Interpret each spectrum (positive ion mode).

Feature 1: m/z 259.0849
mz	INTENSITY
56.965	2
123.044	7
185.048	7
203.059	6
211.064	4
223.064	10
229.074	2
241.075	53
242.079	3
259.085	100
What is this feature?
Reads as metal adduct ion. Estimated probability 0.90. It comes off at 221 s.

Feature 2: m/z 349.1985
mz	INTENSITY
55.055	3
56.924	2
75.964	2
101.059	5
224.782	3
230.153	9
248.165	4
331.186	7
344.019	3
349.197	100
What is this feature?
Composition C18H30NaO5+; not identified further. This ion alone may not settle the call. It comes off at 218 s.

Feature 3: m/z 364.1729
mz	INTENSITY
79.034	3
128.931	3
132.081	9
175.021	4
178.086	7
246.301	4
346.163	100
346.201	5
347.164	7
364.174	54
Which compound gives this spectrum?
Tentative composition C17H27NNaO6+. A better scan would help confirm this. Estimated probability 0.89. It comes off at 209 s.
Peak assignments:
  364.174 C17H27NNaO6+ precursor
  346.163 C17H25NNaO5+ loss of H2O
  178.086 C10H12NO2+
  132.081 C9H10N+

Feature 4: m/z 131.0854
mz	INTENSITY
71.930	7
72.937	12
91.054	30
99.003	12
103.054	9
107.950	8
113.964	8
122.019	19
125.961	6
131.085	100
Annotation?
Composition C10H11+; not identified further. A better scan would help confirm this. It comes off at 223 s.

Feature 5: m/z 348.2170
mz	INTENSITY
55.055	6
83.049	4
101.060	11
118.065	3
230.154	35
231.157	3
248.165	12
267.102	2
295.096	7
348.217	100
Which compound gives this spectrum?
Tentative composition C20H30NO4+. Estimated probability 0.89. It comes off at 211 s.
Peak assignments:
  348.217 C20H30NO4+ precursor
  248.165 C15H22NO2+
  230.154 C15H20NO+
  118.065 C8H8N+
  101.060 C5H9O2+
  83.049 C5H7O+
  55.055 C4H7+
Ranked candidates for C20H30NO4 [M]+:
  O=C(O)CCCCCCCC=Cc1cccc[n+]1CCCCC(=O)O (in silico), p=13%
  O=C(O)CCCCCCCC=Cc1ccc[n+](CCCCC(=O)O)c1 (in silico), p=4%
  other, p=83%

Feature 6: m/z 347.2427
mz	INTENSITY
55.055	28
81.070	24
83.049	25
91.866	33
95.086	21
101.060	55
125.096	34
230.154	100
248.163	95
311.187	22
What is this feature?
Tentative composition C18H35O6+. A better scan would help confirm this. It comes off at 216 s.

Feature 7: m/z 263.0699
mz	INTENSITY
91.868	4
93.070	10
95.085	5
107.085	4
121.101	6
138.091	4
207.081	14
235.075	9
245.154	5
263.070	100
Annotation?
Tentative composition C17H11O3+. It comes off at 224 s.

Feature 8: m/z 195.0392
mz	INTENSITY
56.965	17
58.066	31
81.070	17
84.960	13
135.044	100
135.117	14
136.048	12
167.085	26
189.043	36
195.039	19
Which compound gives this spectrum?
Unknown. It comes off at 217 s.

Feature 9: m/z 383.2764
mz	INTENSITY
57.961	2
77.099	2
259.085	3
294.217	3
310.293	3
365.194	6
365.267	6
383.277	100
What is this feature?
Tentative composition C20H40NaO5+. A better scan would help confirm this. It comes off at 220 s.

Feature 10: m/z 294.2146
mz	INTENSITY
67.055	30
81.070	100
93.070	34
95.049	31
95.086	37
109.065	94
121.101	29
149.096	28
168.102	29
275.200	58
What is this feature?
Composition C18H29O3+; not identified further. The selected precursor is its M+1 isotope peak. Estimated probability 0.94. It comes off at 221 s.

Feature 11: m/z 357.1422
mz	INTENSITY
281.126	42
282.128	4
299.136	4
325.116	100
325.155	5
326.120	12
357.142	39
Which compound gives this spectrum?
C17H22N2NaO5+; most likely C17H22N2O5 as [M+Na]+. No structure assigned. Likely class: Carboxylic acids and derivatives. Estimated probability 0.80. It comes off at 215 s.
Peak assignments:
  357.142 C17H22N2NaO5+ precursor
  325.116 C16H18N2NaO4+ loss of CH4O
  299.136 C15H20N2NaO3+ loss of C2H2O2
  281.126 C15H18N2NaO2+ loss of C2H4O3

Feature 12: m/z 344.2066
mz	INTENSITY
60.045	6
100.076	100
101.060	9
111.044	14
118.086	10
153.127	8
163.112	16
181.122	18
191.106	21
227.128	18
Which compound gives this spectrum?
C17H30NO6+; most likely C17H29NO6 as [M+H]+. No structure assigned. Estimated probability 0.73. It comes off at 207 s.
Peak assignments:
  227.128 C12H19O4+
  181.122 C11H17O2+
  163.112 C11H15O+
  153.127 C10H17O+
  118.086 C5H12NO2+
  111.044 C6H7O2+
  101.060 C5H9O2+
  100.076 C5H10NO+
  60.045 C2H6NO+

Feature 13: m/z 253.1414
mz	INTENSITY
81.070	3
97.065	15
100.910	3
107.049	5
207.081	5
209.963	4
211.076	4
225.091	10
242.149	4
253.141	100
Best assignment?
Low-mass fragments fit 97.065 C6H9O+, 81.070 C6H9+. It comes off at 202 s.

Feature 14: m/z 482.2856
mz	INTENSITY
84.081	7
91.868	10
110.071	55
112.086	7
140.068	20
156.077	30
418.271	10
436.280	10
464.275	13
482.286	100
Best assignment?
C24H40N3O7+; most likely C24H39N3O7 as [M+H]+. No structure assigned. Likely class: Carboxylic acids and derivatives. Estimated probability 0.84. It comes off at 205 s.
Peak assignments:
  482.286 C24H40N3O7+ precursor
  464.275 C24H38N3O6+ loss of H2O
  436.280 C23H38N3O5+ loss of CH2O2
  418.271 C23H36N3O4+ loss of CH2O2 + H2O
  156.077 C6H10N3O2+
  112.086 C5H10N3+
  110.071 C5H8N3+
  84.081 C5H10N+

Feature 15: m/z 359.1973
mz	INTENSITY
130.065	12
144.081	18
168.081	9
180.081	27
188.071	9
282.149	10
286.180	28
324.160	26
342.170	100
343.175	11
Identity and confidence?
C20H27N2O4+; most likely C20H26N2O4 as [M+H]+. No structure assigned. Estimated probability 0.75. It comes off at 212 s.
Peak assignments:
  342.170 C20H24NO4+ loss of NH3
  324.160 C20H22NO3+ loss of H2O + NH3
  286.180 C18H24NO2+ loss of C2H3NO2
  282.149 C18H20NO2+ loss of C2H7NO2
  188.071 C11H10NO2+
  180.081 C13H10N+
  168.081 C12H10N+
  144.081 C10H10N+
  130.065 C9H8N+
Ranked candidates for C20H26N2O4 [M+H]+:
  O=C(O)CCCCCCCC1NC(C(=O)O)Cc2c1[nH]c1ccccc21 (in silico), p=15%
  other, p=85%

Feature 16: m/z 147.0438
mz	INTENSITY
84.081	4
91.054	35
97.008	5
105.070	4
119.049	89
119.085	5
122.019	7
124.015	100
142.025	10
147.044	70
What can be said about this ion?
Composition C9H7O2+; not identified further. Estimated probability 0.98. It comes off at 228 s.
Peak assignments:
  147.044 C9H7O2+ precursor
  119.049 C8H7O+ loss of CO
  91.054 C7H7+ loss of C2O2

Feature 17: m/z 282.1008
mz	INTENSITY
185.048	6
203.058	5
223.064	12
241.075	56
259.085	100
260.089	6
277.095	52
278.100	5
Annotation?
Reads as metal adduct ion. Estimated probability 0.75. It comes off at 222 s.

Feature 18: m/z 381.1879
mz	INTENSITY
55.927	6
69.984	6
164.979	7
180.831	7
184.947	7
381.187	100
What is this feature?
Tentative composition C18H30NaO7+. A better scan would help confirm this. It comes off at 224 s.

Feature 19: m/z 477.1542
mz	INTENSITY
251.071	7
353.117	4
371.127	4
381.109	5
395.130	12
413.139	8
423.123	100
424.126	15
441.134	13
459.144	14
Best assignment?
C27H25O8+; most likely C27H24O8 as [M+H]+. No structure assigned. Estimated probability 0.90. It comes off at 215 s.
Peak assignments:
  459.144 C27H23O7+ loss of H2O
  441.134 C27H21O6+ loss of 2 H2O
  423.123 C27H19O5+ loss of 3 H2O
  413.139 C26H21O5+ loss of CH2O2 + H2O
  251.071 C16H11O3+

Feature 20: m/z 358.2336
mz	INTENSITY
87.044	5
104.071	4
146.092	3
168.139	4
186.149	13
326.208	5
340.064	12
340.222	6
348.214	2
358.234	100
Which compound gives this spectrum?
Tentative composition C17H32N3O5+. A better scan would help confirm this. Estimated probability 0.79. It comes off at 204 s.
Peak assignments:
  358.234 C17H32N3O5+ precursor
  326.208 C16H28N3O4+ loss of CH4O
  186.149 C10H20NO2+
  168.139 C10H18NO+
  146.092 C5H12N3O2+
  104.071 C4H10NO2+
  87.044 C4H7O2+

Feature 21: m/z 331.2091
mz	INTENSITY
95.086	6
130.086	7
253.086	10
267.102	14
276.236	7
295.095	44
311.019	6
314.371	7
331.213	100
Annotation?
Low-mass fragments fit 130.086 C6H12NO2+, 95.086 C7H11+. It comes off at 208 s.

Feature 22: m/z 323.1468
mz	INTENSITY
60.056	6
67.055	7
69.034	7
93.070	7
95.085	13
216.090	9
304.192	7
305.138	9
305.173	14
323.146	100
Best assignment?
Tentative composition C15H24NaO6+. A better scan would help confirm this. It comes off at 213 s.

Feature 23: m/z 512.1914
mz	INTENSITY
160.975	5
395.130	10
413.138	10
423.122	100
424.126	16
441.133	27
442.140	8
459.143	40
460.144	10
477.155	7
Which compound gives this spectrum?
Formula candidates: C27H30NO9+, score 0.84. If right, neutral C27H29NO9, [M+H]+. Assuming C27H30NO9+: peaks explained: 477.155 C27H25O8+, 459.143 C27H23O7+, 441.133 C27H21O6+, 423.122 C27H19O5+, 413.138 C26H21O5+. It comes off at 215 s.

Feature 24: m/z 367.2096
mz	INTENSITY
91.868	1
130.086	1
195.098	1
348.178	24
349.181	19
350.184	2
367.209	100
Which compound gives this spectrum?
Tentative composition C18H32NaO6+. A better scan would help confirm this. It comes off at 206 s.

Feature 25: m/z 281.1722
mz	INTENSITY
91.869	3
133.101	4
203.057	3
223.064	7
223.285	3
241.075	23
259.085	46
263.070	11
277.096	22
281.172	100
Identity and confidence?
Unknown. It comes off at 223 s.

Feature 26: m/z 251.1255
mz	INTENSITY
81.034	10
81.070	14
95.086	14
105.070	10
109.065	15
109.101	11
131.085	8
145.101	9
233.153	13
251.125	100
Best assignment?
C12H20NaO4+; most likely C12H20O4 as [M+Na]+. No structure assigned. Estimated probability 0.75. It comes off at 224 s.
Peak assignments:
  251.125 C12H20NaO4+ precursor
  145.101 C11H13+
  131.085 C10H11+
  109.101 C8H13+
  109.065 C7H9O+
  105.070 C8H9+
  95.086 C7H11+
  81.070 C6H9+
  81.034 C5H5O+

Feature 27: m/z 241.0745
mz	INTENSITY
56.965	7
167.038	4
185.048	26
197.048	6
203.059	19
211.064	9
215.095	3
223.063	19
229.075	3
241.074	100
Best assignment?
Neutral losses: H2O to 223.063, CH2O to 211.064. It comes off at 222 s.

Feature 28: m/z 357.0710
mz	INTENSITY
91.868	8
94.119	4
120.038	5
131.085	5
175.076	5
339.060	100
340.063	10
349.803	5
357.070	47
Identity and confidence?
Neutral losses: H2O to 339.060. Formula candidates: C17H13N2O7+, score 0.50. If right, neutral C17H12N2O7, [M+H]+. It comes off at 205 s.

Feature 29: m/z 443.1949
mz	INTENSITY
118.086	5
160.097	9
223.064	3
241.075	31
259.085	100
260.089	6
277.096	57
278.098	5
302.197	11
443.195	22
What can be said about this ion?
Low-mass fragments fit 160.097 C7H14NO3+, 118.086 C5H12NO2+. It comes off at 223 s.

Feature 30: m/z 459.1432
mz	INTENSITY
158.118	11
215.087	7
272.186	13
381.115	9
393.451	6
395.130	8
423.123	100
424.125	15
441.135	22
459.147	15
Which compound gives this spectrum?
Tentative composition C27H23O7+. This ion alone may not settle the call. Estimated probability 0.86. It comes off at 216 s.
Peak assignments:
  459.147 C27H23O7+ precursor
  423.123 C27H19O5+ loss of 2 H2O

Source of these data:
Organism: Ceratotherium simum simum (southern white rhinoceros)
Instrument: Q Exactive
Preparation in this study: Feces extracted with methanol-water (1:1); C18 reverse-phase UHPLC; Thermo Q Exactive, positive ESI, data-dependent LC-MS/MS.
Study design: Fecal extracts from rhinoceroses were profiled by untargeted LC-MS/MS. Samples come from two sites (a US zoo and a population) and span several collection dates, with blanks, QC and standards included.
Health: healthy
Material: feces
Latitude and longitude as deposited: 32.88 N, 117.23 W
Sex: female
Extract: methanol-water (1:1)
Setting: zoo
Method: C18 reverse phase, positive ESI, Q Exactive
Dataset: SD Zoo - Rhino fecal samples 2019
